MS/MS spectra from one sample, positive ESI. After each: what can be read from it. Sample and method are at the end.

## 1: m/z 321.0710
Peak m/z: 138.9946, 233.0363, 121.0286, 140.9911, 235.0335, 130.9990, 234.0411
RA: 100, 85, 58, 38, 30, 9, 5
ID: [M+H]+ of C17H15ClO4; a weak lead is Fenofibric acid, CC(C)(Oc1ccc(C(=O)c2ccc(Cl)cc2)cc1)C(=O)O or something close to it. The selected precursor is its M+2 isotope peak. Retention time: 6.4 min.

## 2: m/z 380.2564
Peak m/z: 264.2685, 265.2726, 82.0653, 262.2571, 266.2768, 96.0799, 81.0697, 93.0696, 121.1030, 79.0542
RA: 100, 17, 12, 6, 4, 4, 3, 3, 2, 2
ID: The ion is C18H39NO5P+. A better scan would help confirm this. Retention time: 6.4 min.

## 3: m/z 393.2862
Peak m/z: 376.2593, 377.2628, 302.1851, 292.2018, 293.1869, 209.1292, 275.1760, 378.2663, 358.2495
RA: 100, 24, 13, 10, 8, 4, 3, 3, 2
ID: Losses from the precursor: NH3 to 376.2593. Fragments: 376.2593 C21H34N3O3+, 293.1869 C16H25N2O3+, 292.2018 C16H26N3O2+, 209.1292 C11H17N2O2+. [M+NH4]+ of C21H33N3O3; best candidate, uncertain: CC(C)(C)C(=O)Nc1cc(NC(=O)C(C)(C)C)cc(NC(=O)C(C)(C)C)c1. Class: Benzene and substituted derivatives. Retention time: 6.1 min.
Candidates for C21H33N3O3 [M+NH4]+, with the chance of each: CC(C)(C)C(=O)Nc1cc(NC(=O)C(C)(C)C)cc(NC(=O)C(C)(C)C)c1 67% | N-[3,5-bis(2-methylbutanoylamino)phenyl]-2-methylbutanamide, CCC(C)C(=O)Nc1cc(NC(=O)C(C)CC)cc(NC(=O)C(C)CC)c1 5% | something else 28%

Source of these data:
Species: Homo sapiens
Instrument: maXis
Material: blood plasma
Mdd onset: Before HIV
Clinical group: HIV+, Current MDD
Project: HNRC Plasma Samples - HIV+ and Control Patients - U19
